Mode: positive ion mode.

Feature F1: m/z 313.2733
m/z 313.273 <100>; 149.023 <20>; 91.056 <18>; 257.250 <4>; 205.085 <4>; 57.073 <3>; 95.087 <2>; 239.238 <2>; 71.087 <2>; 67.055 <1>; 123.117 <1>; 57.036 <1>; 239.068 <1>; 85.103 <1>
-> The ion is C19H37O3+. May be an in-source fragment. tR 478 s.

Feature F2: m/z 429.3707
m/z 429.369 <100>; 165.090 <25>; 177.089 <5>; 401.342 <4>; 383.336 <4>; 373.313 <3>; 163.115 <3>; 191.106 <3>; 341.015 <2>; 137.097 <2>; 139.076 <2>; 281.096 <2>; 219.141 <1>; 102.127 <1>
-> Tentative formulas, best first: C29H49O2+, score 0.73. If C29H49O2+: assigned ions: 401.342 C27H45O2+, 191.106 C12H15O2+, 165.090 C10H13O2+, 139.076 C8H11O2+, 137.097 C9H13O+. tR 478 s.

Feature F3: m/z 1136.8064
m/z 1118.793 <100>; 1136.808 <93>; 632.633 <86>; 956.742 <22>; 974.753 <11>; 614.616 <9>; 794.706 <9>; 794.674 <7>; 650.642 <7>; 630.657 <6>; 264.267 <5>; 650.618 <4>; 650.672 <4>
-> Likely formula C60H113NO18 ([M+H]+, ion C60H114NO18+). tR 480 s.
Peak assignments: 264.267 C18H34N+; 630.657 C43H84NO+; 632.633 C42H82NO2+; 650.642 C42H84NO3+; 794.674 C44H92NO10+; 956.742 C54H102NO12+; 974.753 C54H104NO13+; 1118.793 C60H112NO17+; 1136.808 C60H114NO18+ precursor
Possible structures for C60H113NO18 [M+H]+ (probability): 23% CCCCCCCCCCCCCC=CC(O)C(COC1OC(COC2OC(CO)C(OC3OC(CO)C(O)C(O)C3O)C(O)C2O)C(O)C(O)C1O)NC(=O)CCCCCCCCCCCCCCCCCCCCCCC; 12% CCCCCCCCCCCCCC=CC(O)C(COC1OC(CO)C(O)C(OC2OC(CO)C(O)C(O)C2O)C1OC1OC(CO)C(O)C(O)C1O)NC(=O)CCCCCCCCCCCCCCCCCCCCCCC; 12% CCCCCCCCCCCCCC=CC(O)C(COC1OC(CO)C(OC2OC(CO)C(OC3OC(CO)C(O)C(O)C3O)C(O)C2O)C(O)C1O)NC(=O)CCCCCCCCCCCCCCCCCCCCCCC; 5% iGb3Cer d18:1/24:0, CCCCCCCCCCCCCC=CC(O)C(COC1OC(CO)C(OC2OC(CO)C(O)C(OC3OC(CO)C(O)C(O)C3O)C2O)C(O)C1O)NC(=O)CCCCCCCCCCCCCCCCCCCCCCC; 48% not listed

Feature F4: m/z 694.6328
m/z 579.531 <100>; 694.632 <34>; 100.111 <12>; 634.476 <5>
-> Tentative composition C43H84NO5+. tR 482 s.
Peak assignments: 100.111 C6H14N+; 579.531 C37H71O4+; 694.632 C43H84NO5+ precursor

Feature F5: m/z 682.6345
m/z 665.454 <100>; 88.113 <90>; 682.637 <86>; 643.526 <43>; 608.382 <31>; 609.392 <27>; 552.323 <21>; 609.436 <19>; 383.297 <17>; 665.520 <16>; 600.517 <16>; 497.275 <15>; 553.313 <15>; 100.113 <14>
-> Tentative composition C42H84NO5+. This scan alone may not settle the call. tR 485 s.

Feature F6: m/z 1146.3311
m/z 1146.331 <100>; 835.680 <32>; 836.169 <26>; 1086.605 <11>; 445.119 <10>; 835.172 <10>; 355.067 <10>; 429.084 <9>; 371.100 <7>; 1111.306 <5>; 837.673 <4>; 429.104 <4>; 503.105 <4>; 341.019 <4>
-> Reads as siloxane background ion. This scan alone may not settle the call. tR 488 s.

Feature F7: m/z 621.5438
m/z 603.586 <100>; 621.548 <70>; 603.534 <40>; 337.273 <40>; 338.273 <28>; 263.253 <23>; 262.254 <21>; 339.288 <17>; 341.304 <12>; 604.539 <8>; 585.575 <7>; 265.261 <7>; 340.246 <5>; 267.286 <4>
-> Tentative composition C39H73O5+. tR 489 s.

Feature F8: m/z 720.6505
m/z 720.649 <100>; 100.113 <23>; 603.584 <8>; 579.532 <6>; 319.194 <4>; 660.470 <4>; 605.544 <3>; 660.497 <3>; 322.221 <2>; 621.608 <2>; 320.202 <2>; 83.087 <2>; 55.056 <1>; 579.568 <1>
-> Tentative composition C45H86NO5+. tR 489 s.
Peak assignments: 100.113 C6H14N+; 579.532 C37H71O4+; 579.568 C38H75O3+; 603.584 C44H75+; 720.649 C45H86NO5+ precursor
Possible structures for C45H85NO5 [M+H]+ (probability): 25% CCCCCCCCC=CCCCCCCCC(=O)OCC(COCCN(CC)CC)OC(=O)CCCCCCCC=CCCCCCCCC; 75% not listed

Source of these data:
Organism: Homo sapiens
Material: plasma
Title: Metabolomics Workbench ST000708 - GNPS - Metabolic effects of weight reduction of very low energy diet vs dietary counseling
